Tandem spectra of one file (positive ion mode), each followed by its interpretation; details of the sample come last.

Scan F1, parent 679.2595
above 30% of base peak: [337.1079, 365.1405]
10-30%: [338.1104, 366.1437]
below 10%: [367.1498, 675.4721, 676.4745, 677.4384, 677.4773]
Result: Ranked ion formulas (unconfirmed): C33H43O15+ (score 0.39, explains 76%); C31H44NaO15+ (score 0.11, explains 76%). tR 500 s.

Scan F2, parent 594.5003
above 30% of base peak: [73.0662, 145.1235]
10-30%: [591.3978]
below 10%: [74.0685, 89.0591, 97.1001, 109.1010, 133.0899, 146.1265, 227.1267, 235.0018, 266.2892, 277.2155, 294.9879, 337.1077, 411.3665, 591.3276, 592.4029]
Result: Ion formula probably C32H68NO8+. This scan alone may not settle the call. tR 492 s.
Ranked candidates for C32H64O8 [M+NH4]+: 31% 1,6,11,16,21,26,31,36-octaoxacyclotetracontane, C1CCOCCCCOCCCCOCCCCOCCCCOCCCCOCCCCOCCCCOC1; 69% other

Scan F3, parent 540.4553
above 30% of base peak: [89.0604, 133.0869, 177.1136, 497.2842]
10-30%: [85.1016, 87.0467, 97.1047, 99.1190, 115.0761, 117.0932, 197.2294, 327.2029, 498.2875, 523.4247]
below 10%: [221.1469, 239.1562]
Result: Neutral losses: NH3 to 523.4247. Ion formula probably C29H58N5O4+. The call may need more than this one scan. tR 487 s.

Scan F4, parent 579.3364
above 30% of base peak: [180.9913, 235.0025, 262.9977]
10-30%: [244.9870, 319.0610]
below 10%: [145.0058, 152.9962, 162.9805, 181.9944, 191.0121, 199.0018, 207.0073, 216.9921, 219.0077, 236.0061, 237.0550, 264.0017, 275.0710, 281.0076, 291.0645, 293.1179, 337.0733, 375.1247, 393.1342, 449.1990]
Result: Ion formula probably C28H52O10P+. This scan alone may not settle the call. tR 494 s.

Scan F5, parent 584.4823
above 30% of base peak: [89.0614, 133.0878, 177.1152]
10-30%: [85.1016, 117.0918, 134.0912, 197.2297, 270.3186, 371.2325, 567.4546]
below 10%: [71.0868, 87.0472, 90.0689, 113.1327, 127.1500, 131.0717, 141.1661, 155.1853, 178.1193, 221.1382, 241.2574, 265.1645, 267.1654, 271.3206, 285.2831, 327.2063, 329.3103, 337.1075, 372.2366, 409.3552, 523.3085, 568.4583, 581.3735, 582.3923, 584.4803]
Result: Neutral losses: NH3 to 567.4546. Ion formula probably C34H66NO6+. The call may need more than this one scan. tR 472 s.

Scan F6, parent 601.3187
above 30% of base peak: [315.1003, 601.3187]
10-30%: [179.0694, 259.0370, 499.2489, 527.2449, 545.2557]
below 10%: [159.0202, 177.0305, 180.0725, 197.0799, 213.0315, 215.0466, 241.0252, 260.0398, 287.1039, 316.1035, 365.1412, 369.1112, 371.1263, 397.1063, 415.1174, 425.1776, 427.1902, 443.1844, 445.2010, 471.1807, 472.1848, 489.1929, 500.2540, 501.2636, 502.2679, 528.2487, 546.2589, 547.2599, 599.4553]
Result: Neutral losses: C4H8 to 545.2557. Ion formula probably C28H51NaO10P+. This scan alone may not settle the call. tR 495 s.

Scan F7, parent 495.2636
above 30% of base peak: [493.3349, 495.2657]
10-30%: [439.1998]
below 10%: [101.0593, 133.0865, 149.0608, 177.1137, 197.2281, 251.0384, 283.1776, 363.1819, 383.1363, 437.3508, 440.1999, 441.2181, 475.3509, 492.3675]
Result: Neutral losses: C4H8 to 439.1998. Ion formula probably C30H40O4P+. This scan alone may not settle the call. tR 484 s.

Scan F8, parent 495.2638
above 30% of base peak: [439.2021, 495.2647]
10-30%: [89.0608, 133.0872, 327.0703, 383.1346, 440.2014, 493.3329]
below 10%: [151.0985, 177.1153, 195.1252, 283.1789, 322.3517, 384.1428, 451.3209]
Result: Neutral losses: C4H8 to 439.2021. [M+H]+ of C30H39O4P; best candidate, uncertain: tris(4-tert-butylphenyl) phosphate, CC(C)(C)c1ccc(OP(=O)(Oc2ccc(C(C)(C)C)cc2)Oc2ccc(C(C)(C)C)cc2)cc1. tR 479 s.

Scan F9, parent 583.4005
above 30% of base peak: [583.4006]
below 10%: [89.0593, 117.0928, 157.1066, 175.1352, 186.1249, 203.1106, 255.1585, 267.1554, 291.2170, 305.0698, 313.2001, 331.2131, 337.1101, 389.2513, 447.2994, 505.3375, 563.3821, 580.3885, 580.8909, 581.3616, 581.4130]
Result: Fragments with one fitting formula: 117.0928 C6H13O2+, 89.0593 C4H9O2+. Commonly read as 89.0593 (polyethylene glycol unit), though other structures fit. tR 491 s.

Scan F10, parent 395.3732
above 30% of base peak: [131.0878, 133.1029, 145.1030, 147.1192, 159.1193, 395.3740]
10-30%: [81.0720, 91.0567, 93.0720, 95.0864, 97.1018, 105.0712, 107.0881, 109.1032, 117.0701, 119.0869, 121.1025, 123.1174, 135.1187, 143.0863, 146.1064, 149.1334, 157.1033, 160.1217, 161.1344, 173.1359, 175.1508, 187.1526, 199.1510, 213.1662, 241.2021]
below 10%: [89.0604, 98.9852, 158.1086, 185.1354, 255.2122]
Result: Fragments with one fitting formula: 149.1334 C11H17+, 135.1187 C10H15+, 121.1025 C9H13+, 109.1032 C8H13+, 95.0864 C7H11+. tR 469 s.

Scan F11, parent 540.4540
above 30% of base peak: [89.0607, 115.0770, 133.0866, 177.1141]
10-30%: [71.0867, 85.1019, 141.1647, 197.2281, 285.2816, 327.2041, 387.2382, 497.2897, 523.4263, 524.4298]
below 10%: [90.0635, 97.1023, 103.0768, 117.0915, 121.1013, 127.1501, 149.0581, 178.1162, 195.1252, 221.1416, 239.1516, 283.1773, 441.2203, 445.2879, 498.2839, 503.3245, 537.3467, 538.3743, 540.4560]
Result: Neutral losses: NH3 to 523.4263. Ion C28H62NO8+, likely [M+NH4]+ of C28H58O8; structure open. Class: Organooxygen compounds. This scan alone may not settle the call. tR 485 s.
Ranked candidates for C28H58O8 [M+NH4]+: 46% CCCCCCCCCCCCCCOCCOCCOCCOCCOCCOCCOCCO; 54% other

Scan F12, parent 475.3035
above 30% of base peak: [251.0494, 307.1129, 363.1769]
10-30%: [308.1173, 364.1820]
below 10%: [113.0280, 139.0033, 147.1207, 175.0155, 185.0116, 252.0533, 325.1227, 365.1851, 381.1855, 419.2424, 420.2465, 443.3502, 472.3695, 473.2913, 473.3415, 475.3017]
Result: [M+H]+ of C28H43O4P; best candidate, uncertain: bis(2,4-ditert-butylphenyl) hydrogen phosphate, CC(C)(C)c1ccc(OP(=O)(O)Oc2ccc(C(C)(C)C)cc2C(C)(C)C)c(C(C)(C)C)c1. Class: Organic phosphoric acids and derivatives. This scan alone may not settle the call. tR 489 s.
Ranked candidates for C28H43O4P [M+H]+: 51% bis(2,4-ditert-butylphenyl) hydrogen phosphate, CC(C)(C)c1ccc(OP(=O)(O)Oc2ccc(C(C)(C)C)cc2C(C)(C)C)c(C(C)(C)C)c1; 49% other

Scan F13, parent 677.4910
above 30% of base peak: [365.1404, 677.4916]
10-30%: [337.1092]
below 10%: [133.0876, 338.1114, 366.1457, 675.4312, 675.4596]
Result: Ion formula probably C38H70NaO8+. Another ion of the same compound would help confirm this. tR 482 s.

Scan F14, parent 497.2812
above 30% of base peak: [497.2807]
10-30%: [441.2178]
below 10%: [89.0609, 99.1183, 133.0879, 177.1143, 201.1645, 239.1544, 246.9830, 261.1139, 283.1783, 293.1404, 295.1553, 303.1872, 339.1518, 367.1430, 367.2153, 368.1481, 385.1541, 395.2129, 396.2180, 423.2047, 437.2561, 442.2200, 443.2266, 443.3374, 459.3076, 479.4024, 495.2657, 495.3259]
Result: Neutral losses: C4H8 to 441.2178. Fragments with one fitting formula: 99.1183 C7H15+, 89.0609 C4H9O2+. tR 463 s.

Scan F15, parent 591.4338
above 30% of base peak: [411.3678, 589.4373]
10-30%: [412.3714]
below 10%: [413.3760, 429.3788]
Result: Neutral losses: C6H12O6 to 411.3678. Ion formula probably C35H59O7+. This scan alone may not settle the call. tR 483 s.

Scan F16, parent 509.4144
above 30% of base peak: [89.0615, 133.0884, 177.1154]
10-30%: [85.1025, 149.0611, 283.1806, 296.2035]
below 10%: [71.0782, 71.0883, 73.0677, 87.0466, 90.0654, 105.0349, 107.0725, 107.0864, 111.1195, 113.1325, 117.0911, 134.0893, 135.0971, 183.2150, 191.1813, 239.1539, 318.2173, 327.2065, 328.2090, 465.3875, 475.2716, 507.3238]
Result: Fragments with one fitting formula: 113.1325 C8H17+, 89.0615 C4H9O2+, 85.1025 C6H13+. Commonly read as 89.0615 (polyethylene glycol unit), though other structures fit. tR 459 s.

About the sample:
Organism or sample type: Homo sapiens
Instrument: maXis
Study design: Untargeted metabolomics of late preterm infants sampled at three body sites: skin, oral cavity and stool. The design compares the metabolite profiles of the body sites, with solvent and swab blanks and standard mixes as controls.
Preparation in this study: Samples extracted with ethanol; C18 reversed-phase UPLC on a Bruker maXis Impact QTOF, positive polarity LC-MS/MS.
Clinical group: healthy late preterm infant
Method: C18 RP-UPLC maXis Impact positive mode
Material: feces
Keywords: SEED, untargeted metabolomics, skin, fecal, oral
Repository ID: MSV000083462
